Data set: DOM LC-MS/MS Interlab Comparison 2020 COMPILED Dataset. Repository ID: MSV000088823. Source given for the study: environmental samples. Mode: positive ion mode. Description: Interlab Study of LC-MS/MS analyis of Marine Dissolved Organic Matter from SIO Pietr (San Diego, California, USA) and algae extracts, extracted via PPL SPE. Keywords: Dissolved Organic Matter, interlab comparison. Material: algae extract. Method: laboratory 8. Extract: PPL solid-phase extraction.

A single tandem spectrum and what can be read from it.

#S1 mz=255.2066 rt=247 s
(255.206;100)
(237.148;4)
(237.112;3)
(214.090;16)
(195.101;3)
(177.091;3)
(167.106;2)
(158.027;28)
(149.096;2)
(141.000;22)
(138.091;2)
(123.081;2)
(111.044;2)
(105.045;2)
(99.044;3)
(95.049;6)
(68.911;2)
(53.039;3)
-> Ion formula C14H27N2O2+; adduct and structure open. This scan alone may not settle the call.
